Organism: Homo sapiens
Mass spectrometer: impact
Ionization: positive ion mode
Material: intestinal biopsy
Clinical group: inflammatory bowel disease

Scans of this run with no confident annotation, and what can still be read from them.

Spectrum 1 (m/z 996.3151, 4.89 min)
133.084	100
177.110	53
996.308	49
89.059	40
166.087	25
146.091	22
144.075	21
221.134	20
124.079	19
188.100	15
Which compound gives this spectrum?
By mass alone: 89.059 C4H9O2+. Often a marker: 89.059 (polyethylene glycol unit); isomers are possible.

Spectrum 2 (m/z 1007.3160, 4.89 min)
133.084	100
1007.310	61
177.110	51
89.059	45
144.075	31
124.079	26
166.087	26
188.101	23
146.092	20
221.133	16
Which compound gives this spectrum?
By mass alone: 144.075 C5H10N3O2+, 89.059 C4H9O2+. Often a marker: 89.059 (polyethylene glycol unit); isomers are possible.

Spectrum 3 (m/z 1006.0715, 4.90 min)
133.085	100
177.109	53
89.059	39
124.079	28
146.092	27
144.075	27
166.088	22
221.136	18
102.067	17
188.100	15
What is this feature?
By mass alone: 89.059 C4H9O2+. Often a marker: 89.059 (polyethylene glycol unit); isomers are possible.

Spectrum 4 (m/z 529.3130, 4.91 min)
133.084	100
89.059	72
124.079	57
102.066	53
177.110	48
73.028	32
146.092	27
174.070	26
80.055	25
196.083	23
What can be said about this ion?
By mass alone: 89.059 C4H9O2+, 73.028 C3H5O2+. Often a marker: 89.059 (polyethylene glycol unit); isomers are possible.

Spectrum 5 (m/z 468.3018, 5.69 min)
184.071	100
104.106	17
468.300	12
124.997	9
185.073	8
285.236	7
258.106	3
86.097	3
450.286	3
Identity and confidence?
Composition C22H47NO7P+; not identified further. Likely class: Glycerophospholipids. This scan alone may not settle the call. Estimated probability 0.92.
Assigned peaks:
184.071 C5H15NO4P+
104.106 C5H14NO+

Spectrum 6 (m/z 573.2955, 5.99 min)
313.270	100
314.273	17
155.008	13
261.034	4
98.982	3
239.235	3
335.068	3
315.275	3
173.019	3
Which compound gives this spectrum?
Likely the lipid LPI 16:0 (C25H49O12P, [M+H]+). Estimated probability 0.74.
Assigned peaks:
313.270 C19H37O3+

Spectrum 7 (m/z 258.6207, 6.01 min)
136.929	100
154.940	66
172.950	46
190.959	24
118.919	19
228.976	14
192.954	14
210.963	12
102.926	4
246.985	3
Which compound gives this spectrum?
Likely inorganic or metal-containing ion. Estimated probability 0.80.

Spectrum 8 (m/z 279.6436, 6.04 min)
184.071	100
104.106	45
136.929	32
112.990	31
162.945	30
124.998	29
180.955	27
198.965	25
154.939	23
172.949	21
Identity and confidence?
Unassigned.

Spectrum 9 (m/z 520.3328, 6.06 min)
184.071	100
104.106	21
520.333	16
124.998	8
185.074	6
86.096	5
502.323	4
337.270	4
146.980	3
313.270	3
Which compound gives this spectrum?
A weak lead: LPC 18:2, C26H50NO7P, [M+H]+. Estimated probability 0.67.
Assigned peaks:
520.333 C26H51NO7P+ (precursor)
184.071 C5H15NO4P+
124.998 C2H6O4P+
104.106 C5H14NO+
86.096 C5H12N+

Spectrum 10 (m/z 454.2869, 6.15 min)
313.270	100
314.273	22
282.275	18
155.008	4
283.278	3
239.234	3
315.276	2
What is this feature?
Composition C21H45NO7P+; not identified further. Likely class: Glycerophospholipids. This scan alone may not settle the call. Estimated probability 0.98.
Assigned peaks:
313.270 C19H37O3+ (C2H8NO4P lost)

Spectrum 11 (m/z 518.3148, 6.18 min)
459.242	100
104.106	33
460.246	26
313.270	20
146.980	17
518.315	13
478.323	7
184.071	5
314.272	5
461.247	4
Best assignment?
A weak lead: LPC 16:0, C24H50NO7P, [M+Na]+. This scan alone may not settle the call. Estimated probability 0.58.
Assigned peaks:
459.242 C21H41NaO7P+ (C3H9N lost)
313.270 C19H37O3+
104.106 C5H14NO+

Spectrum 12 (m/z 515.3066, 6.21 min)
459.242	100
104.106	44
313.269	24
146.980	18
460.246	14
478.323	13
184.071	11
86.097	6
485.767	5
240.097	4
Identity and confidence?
Neutral losses: C4H8 to 459.242. By mass alone: 104.106 C5H14NO+, 86.097 C5H12N+. Often a marker: 104.106 (choline); isomers are possible.

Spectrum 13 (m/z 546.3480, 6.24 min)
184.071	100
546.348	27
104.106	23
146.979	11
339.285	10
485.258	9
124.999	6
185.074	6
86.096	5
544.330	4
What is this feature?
Likely the lipid LPC 20:3 (C28H52NO7P, [M+H]+). Estimated probability 0.72.
Assigned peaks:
339.285 C21H39O3+
184.071 C5H15NO4P+
124.999 C2H6O4P+
104.106 C5H14NO+
86.096 C5H12N+

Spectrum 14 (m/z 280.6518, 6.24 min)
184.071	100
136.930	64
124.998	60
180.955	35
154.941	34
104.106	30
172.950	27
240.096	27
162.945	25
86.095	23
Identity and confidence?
Likely inorganic or metal-containing ion. This scan alone may not settle the call. Estimated probability 0.73.

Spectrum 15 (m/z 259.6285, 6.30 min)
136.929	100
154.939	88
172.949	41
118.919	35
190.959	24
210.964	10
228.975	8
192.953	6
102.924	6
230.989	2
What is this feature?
Likely inorganic or metal-containing ion. Estimated probability 0.80.

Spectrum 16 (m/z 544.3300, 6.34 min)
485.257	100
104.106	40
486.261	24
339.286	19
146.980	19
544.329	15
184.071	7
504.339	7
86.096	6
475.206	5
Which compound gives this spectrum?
Composition C26H52NNaO7P+; not identified further.

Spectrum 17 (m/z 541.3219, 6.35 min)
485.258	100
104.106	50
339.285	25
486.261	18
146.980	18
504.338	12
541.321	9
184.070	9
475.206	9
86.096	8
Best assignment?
Neutral losses: C4H8 to 485.258. By mass alone: 104.106 C5H14NO+, 86.096 C5H12N+. Often a marker: 104.106 (choline); isomers are possible.

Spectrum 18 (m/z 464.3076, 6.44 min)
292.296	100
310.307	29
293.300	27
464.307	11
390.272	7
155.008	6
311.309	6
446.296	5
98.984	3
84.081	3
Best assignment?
A weak lead: LPE O-18:2, C23H46NO6P, [M+H]+. This scan alone may not settle the call. Estimated probability 0.53.
Assigned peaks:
390.272 C20H41NO4P+ (C3H6O2 lost)
310.307 C20H40NO+ (C3H7O5P lost)
292.296 C20H38N+ (C3H9O6P lost)
155.008 C3H8O5P+

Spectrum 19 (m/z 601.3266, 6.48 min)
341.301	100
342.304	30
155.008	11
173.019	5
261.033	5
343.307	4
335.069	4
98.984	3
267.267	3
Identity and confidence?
Likely the lipid LPI 18:0 (C27H53O12P, [M+H]+). Estimated probability 0.80.
Assigned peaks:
341.301 C21H41O3+
173.019 C3H10O6P+

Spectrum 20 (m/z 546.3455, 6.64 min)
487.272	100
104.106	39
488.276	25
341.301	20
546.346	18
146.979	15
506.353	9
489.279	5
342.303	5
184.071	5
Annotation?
Composition C26H54NNaO7P+; not identified further. This ion alone may not settle the call.

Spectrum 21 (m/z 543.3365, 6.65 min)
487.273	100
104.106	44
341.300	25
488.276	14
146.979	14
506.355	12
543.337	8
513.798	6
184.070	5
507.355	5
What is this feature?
Ion formula probably C24H52N2O9P+. This ion alone may not settle the call. Estimated probability 0.58.
Assigned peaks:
543.337 C24H52N2O9P+ (precursor)
487.273 C20H44N2O9P+ (C4H8 lost)
104.106 C5H14NO+

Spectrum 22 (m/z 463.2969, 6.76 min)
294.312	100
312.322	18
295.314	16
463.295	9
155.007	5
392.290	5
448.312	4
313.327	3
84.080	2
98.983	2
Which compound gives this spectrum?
Ion formula probably C25H44NaO6+. This scan alone may not settle the call.

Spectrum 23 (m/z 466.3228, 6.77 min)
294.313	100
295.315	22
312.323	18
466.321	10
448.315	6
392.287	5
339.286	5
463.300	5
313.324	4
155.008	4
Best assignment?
Likely the lipid LPE O-18:1 (C23H48NO6P, [M+H]+). This scan alone may not settle the call. Estimated probability 0.83.
Assigned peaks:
448.315 C23H47NO5P+ (H2O lost)
339.286 C21H39O3+ (C2H10NO3P lost)
312.323 C20H42NO+ (C3H7O5P lost)
294.313 C20H40N+ (C3H9O6P lost)

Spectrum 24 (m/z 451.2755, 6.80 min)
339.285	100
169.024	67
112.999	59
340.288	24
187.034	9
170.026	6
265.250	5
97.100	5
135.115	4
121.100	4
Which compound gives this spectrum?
[M+H]+ of C22H43O7P; a weak lead is CCCCCCCCC=CCCCCCCCC(=O)OCC(O)COP(=O)(O)OC or something close to it. Likely class: Glycerophospholipids. Estimated probability 0.63.
Assigned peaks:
339.285 C21H39O3+ (CH5O4P lost)
265.250 C18H33O+ (C4H11O6P lost)
187.034 C4H12O6P+
135.115 C10H15+
112.999 CH6O4P+
97.100 C7H13+
Ranked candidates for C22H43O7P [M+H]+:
CCCCCCCCC=CCCCCCCCC(=O)OCC(O)COP(=O)(O)OC 0.63
CCCCCCCCC=CCCCCCCCC(=O)OC(CO)COP(=O)(O)OC 0.08
none of these 0.29

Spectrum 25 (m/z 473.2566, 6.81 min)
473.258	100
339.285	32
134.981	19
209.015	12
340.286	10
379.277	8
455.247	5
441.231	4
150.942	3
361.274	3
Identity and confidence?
[M+Na]+ of C22H43O7P; a weak lead is CCCCCCCCC=CCCCCCCCC(=O)OCC(O)COP(=O)(O)OC or something close to it. Likely class: Glycerophospholipids. Estimated probability 0.57.
Assigned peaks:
473.258 C22H43NaO7P+ (precursor)
455.247 C22H41NaO6P+ (H2O lost)
361.274 C21H38NaO3+ (CH5O4P lost)
150.942 C2O6P+
134.981 CH5NaO4P+
Ranked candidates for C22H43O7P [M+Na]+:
CCCCCCCCC=CCCCCCCCC(=O)OCC(O)COP(=O)(O)OC 0.57
CCCCCCCCC=CCCCCCCCC(=O)OC(CO)COP(=O)(O)OC 0.11
none of these 0.32

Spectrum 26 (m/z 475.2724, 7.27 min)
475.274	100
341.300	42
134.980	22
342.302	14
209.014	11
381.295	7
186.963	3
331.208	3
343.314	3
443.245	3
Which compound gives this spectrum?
[M+Na]+ of C22H45O7P; a weak lead is CCCCCCCCCCCCCCCCCC(=O)OCC(O)COP(=O)(O)OC or something close to it. Likely class: Glycerophospholipids. Estimated probability 0.60.
Assigned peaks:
475.274 C22H45NaO7P+ (precursor)
381.295 C21H42NaO4+ (CH3O3P lost)
134.980 CH5NaO4P+
Ranked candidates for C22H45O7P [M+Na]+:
CCCCCCCCCCCCCCCCCC(=O)OCC(O)COP(=O)(O)OC 0.60
CCCCCCCCCCCCCCCCCC(=O)OC(CO)COP(=O)(O)OC (in silico) 0.04
none of these 0.36

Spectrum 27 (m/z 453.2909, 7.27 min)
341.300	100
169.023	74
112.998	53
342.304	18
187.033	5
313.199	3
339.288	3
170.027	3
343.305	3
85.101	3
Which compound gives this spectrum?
[M+H]+ of C22H45O7P; a weak lead is CCCCCCCCCCCCCCCCCC(=O)OCC(O)COP(=O)(O)OC or something close to it. Likely class: Glycerophospholipids. This scan alone may not settle the call. Estimated probability 0.52.
Assigned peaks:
112.998 CH6O4P+
Ranked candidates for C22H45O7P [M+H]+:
CCCCCCCCCCCCCCCCCC(=O)OCC(O)COP(=O)(O)OC 0.52
none of these 0.48

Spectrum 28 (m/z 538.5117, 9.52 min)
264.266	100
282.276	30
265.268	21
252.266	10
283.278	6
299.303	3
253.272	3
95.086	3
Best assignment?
Likely the lipid Cer 34:1;O2 (C34H67NO3, [M+H]+). This scan alone may not settle the call. Estimated probability 0.71.
Assigned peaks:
282.276 C18H36NO+
264.266 C18H34N+
252.266 C17H34N+

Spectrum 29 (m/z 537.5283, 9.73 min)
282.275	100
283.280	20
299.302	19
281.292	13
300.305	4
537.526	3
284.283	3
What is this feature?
[M+H]+ of C34H68N2O2; a weak lead is N-[2-(hexadecanoylamino)ethyl]hexadecanamide, CCCCCCCCCCCCCCCC(=O)NCCNC(=O)CCCCCCCCCCCCCCC or something close to it. Likely class: Fatty Acyls. Estimated probability 0.68.
Assigned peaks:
299.302 C18H39N2O+
282.275 C18H36NO+
281.292 C18H37N2+
Ranked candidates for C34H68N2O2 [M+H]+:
N-[2-(hexadecanoylamino)ethyl]hexadecanamide, CCCCCCCCCCCCCCCC(=O)NCCNC(=O)CCCCCCCCCCCCCCC 0.68
none of these 0.32

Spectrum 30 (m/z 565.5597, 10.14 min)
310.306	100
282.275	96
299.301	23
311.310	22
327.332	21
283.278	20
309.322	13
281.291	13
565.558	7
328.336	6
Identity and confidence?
[M+H]+ of C36H72N2O2; probably N-[2-(hexadecanoylamino)ethyl]octadecanamide, CCCCCCCCCCCCCCCCCC(=O)NCCNC(=O)CCCCCCCCCCCCCCC or a near isomer. Likely class: Fatty Acyls. Estimated probability 0.73.
Assigned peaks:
310.306 C20H40NO+
309.322 C20H41N2+
282.275 C18H36NO+
Ranked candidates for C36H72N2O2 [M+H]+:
N-[2-(hexadecanoylamino)ethyl]octadecanamide, CCCCCCCCCCCCCCCCCC(=O)NCCNC(=O)CCCCCCCCCCCCCCC 0.73
none of these 0.27

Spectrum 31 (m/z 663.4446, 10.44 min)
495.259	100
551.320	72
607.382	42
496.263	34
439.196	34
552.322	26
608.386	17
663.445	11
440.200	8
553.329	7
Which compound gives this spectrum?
Ion formula probably C42H64O4P+. This ion alone may not settle the call. Some main peaks are unassigned, so the spectrum may be mixed.

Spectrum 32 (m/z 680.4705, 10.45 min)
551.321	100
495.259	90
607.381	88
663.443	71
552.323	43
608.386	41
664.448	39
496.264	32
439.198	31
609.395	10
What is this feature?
Ion formula probably C42H67NO4P+. Estimated probability 0.63.
Assigned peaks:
664.448 C41H63NO4P+ (CH4 lost)
551.321 C34H48O4P+ (C8H19N lost)
439.198 C26H32O4P+

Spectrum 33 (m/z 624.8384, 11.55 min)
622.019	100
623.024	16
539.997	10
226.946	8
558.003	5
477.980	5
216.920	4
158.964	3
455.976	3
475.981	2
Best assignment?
Likely inorganic or metal-containing ion. Estimated probability 0.80.

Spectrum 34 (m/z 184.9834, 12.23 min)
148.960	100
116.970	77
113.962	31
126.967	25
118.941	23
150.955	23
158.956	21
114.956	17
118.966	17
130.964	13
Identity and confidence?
Likely inorganic or metal-containing ion. Estimated probability 0.80.
